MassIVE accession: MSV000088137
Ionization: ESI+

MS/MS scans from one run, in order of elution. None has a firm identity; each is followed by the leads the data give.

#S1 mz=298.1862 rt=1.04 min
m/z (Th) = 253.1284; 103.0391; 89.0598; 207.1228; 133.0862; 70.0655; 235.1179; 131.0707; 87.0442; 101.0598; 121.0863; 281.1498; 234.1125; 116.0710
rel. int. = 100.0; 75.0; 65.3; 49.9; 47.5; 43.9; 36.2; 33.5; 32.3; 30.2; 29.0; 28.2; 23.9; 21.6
annotation = C10H21O7+ loss of C2H7N; C4H7O3+ loss of C8H21NO4; C4H9O2+; C9H19O5+ loss of C3H9NO2; C6H13O3+ loss of C6H15NO4; C4H8N+; C10H19O6+ loss of C2H9NO; C6H11O3+ loss of C6H17NO4; C4H7O2+; C5H9O2+ loss of C7H19NO5; C5H13O3+ loss of C7H15NO4; -; -; C5H10NO2+ loss of C7H18O5
Annotation: Ion formula probably C12H28NO7+.

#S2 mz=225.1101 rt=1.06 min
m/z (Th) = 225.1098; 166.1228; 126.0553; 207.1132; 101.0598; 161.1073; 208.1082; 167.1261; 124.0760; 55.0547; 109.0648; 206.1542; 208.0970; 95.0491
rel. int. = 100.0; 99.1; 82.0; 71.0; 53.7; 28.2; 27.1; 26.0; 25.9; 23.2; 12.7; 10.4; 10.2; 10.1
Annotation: Ion formula probably C10H18NaO4+. Much of the strong signal is not assigned to this ion.

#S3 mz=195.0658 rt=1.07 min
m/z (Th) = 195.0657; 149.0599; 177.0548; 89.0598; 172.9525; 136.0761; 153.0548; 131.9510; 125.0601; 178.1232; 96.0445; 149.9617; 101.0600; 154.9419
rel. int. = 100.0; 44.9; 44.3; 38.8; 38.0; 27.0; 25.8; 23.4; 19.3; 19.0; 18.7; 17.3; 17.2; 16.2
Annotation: Losses from the precursor: H2O to 177.0548, C2H2O to 153.0548, CH2O2 to 149.0599. Low-mass fragments fit 153.0548 C8H9O3+, 125.0601 C7H9O2+, 101.0600 C5H9O2+, 89.0598 C4H9O2+. Often a marker: 89.0598 (polyethylene glycol unit); isomers are possible.

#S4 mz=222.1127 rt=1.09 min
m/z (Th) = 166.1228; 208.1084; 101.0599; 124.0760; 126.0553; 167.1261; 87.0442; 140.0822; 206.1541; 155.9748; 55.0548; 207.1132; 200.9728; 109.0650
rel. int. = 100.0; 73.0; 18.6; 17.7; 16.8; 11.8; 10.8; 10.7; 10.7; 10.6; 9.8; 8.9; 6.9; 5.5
annotation = C10H16NO+ loss of C2O2; -; C5H9O2+ loss of C7H7NO; C7H10NO+ loss of C5H6O2; C6H8NO2+ loss of C6H8O; -; C4H7O2+ loss of C8H9NO; -; -; -; C4H7+ loss of C8H9NO3; -; -; C7H9O+ loss of C5H7NO2
Annotation: Ion C12H16NO3+, likely [M+H]+ of C12H15NO3; structure open.

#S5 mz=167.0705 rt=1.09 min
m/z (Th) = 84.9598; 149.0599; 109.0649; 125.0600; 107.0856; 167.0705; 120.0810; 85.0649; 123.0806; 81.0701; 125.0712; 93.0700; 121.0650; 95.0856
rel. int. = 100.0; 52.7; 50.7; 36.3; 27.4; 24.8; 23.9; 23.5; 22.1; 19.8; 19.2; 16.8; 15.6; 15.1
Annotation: Losses from the precursor: H2O to 149.0599, C2H2O to 125.0600, CO2 to 123.0806, C3H2O3 to 81.0701. Low-mass fragments fit 125.0712 C6H9N2O+, 125.0600 C7H9O2+, 123.0806 C8H11O+, 121.0650 C8H9O+, 109.0649 C7H9O+, 107.0856 C8H11+, 95.0856 C7H11+, 93.0700 C7H9+, 85.0649 C5H9O+, 81.0701 C6H9+.

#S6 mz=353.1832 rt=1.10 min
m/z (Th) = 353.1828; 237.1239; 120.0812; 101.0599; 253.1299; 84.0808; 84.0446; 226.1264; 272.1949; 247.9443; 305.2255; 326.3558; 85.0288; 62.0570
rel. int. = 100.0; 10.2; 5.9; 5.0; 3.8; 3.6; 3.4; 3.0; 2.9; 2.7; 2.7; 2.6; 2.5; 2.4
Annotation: Low-mass fragments fit 120.0812 C8H10N+, 101.0599 C5H9O2+, 85.0288 C4H5O2+, 84.0808 C5H10N+, 84.0446 C4H6NO+. Often a marker: 120.0812 (phenylalanine immonium), 84.0808 (lysine or pipecolate immonium), 84.0446 (glutamate or glutamine fragment); isomers are possible.

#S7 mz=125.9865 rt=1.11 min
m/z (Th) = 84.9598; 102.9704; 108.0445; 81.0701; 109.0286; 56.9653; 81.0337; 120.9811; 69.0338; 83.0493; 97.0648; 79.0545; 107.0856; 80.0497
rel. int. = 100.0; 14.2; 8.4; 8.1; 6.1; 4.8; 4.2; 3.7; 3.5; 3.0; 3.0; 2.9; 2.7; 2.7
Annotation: Reads as calcium adduct ion (CaC3H4NO2+).

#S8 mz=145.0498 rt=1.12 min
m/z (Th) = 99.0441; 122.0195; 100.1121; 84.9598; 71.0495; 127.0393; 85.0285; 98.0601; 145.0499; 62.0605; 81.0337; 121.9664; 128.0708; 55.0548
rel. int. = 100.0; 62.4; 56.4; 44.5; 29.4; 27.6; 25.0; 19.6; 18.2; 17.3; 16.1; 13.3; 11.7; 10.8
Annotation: Composition C6H9O4+; not identified further.

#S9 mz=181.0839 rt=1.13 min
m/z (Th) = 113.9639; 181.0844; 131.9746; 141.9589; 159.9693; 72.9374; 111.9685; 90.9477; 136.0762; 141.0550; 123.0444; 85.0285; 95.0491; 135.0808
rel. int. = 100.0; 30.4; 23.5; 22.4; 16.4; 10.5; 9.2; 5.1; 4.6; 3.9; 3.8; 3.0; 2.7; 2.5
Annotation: Reads as inorganic or metal-containing ion.

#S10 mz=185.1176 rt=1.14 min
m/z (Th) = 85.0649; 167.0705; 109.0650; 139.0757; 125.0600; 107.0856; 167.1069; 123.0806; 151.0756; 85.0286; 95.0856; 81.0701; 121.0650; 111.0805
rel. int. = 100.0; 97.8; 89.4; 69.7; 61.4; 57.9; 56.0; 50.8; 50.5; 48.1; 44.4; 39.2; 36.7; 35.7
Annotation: Losses from the precursor: H2O to 167.1069, C2H6O to 139.0757. Low-mass fragments fit 139.0757 C8H11O2+, 125.0600 C7H9O2+, 123.0806 C8H11O+, 111.0805 C7H11O+, 109.0650 C7H9O+, 107.0856 C8H11+, 95.0856 C7H11+, 85.0649 C5H9O+, 85.0286 C4H5O2+, 81.0701 C6H9+.

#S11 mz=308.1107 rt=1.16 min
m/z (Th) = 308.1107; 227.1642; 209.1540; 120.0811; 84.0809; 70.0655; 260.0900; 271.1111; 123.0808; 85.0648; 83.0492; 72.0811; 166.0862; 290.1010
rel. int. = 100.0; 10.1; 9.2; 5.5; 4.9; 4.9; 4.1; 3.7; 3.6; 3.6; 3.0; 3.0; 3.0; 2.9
annotation = C13H19NNaO6+ precursor; -; -; C8H10N+ loss of C5H9NaO6; C5H10N+; C4H8N+; C12H15NNaO4+ loss of CH4O2; -; C8H11O+ loss of C5H8NNaO5; C5H9O+; C5H7O+; C4H10N+; C9H12NO2+ loss of C4H7NaO4; C13H17NNaO5+ loss of H2O
Annotation: Composition C13H19NNaO6+; not identified further. This ion alone may not settle the call.

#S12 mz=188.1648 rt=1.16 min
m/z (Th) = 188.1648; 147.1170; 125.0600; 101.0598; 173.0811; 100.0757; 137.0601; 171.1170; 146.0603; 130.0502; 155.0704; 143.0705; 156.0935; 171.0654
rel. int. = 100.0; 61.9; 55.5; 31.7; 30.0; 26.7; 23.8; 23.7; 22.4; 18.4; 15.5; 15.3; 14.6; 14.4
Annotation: Composition C10H22NO2+; not identified further. This scan alone may not settle the call. Much of the strong signal is not assigned to this ion.

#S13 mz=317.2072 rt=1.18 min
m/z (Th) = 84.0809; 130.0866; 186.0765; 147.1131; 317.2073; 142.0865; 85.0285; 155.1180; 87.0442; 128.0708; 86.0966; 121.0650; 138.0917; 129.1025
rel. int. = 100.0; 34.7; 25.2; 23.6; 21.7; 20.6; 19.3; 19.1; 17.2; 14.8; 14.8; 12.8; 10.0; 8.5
annotation = C5H10N+; C6H12NO2+ loss of C9H17NO3; C8H12NO4+ loss of C7H17NO; C6H15N2O2+ loss of C9H14O3; C15H29N2O5+ precursor; C7H12NO2+ loss of C8H17NO3; C4H5O2+; C8H15N2O+ loss of C7H14O4; C4H7O2+; C6H10NO2+ loss of C9H19NO3; C5H12N+; C8H9O+ loss of C7H20N2O4; C8H12NO+ loss of C7H17NO4; C6H13N2O+ loss of C9H16O4
Annotation: Ion C15H29N2O5+, likely [M+H]+ of C15H28N2O5; structure open. This scan alone may not settle the call.

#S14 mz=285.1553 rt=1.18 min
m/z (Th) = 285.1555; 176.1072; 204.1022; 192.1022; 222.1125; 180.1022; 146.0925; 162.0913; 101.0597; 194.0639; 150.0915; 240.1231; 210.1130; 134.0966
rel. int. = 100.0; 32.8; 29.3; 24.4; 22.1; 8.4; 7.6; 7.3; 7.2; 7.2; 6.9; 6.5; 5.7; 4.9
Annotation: Formula candidates: C12H21N4O4+ (score 0.71, explains 92%). The first would be C12H20N4O4 as [M+H]+. If C12H21N4O4+: fragments: 210.1130 C11H16NO3+, 192.1022 C11H14NO2+, 180.1022 C10H14NO2+, 176.1072 C11H14NO+, 162.0913 C10H12NO+, 150.0915 C9H12NO+, 146.0925 C5H12N3O2+, 134.0966 C9H12N+, 101.0597 C5H9O2+.

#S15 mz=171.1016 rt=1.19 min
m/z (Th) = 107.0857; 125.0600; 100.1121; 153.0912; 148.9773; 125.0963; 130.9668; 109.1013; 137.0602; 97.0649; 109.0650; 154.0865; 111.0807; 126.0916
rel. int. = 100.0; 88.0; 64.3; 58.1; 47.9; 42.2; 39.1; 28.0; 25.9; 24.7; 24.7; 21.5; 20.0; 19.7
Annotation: Losses from the precursor: H2O to 153.0912, CH2O2 to 125.0963, C2H6O to 125.0600, CH2O2 + H2O to 107.0857. Low-mass fragments fit 126.0916 C7H12NO+, 125.0963 C8H13O+, 125.0600 C7H9O2+, 111.0807 C7H11O+, 109.1013 C8H13+, 109.0650 C7H9O+, 107.0857 C8H11+, 97.0649 C6H9O+.
